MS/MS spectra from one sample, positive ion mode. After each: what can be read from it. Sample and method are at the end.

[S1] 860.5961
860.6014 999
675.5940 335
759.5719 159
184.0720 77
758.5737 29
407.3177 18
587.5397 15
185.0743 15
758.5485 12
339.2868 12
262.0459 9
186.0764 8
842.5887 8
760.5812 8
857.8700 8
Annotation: Best ion formula, uncertain: C46H87NO11P+. It comes off at 385 s.
Assigned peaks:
860.6014 = C46H87NO11P+ precursor
675.5940 = C43H79O5+
587.5397 = C39H71O3+
407.3177 = C25H43O4+
184.0720 = C9H12O4+•

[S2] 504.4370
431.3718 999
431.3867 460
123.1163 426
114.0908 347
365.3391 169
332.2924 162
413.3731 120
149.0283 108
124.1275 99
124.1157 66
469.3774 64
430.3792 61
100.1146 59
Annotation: Tentatively the lipid Cer 30:1;O2 (C30H59NO3, [M+Na]+). Another ion of the same compound would help confirm this. It comes off at 330 s.
Assigned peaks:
413.3731 = C27H50NaO+
365.3391 = C22H46NaO2+
332.2924 = C20H39NNaO+
123.1163 = C9H15+
114.0908 = C6H12NO+

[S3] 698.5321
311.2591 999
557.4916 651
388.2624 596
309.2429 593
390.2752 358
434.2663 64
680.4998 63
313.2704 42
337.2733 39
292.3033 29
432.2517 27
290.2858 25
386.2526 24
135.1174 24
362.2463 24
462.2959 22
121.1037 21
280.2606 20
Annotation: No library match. Tentative formulas, best first: C43H72NO6+ (score 0.42, explains 88%). It comes off at 376 s.

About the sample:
Run type: pooled QC
Title: Metabolomics Workbench ST000672 - GNPS - Diabetic Microvascular Plasma/Tissue Comparison (part II)
Repository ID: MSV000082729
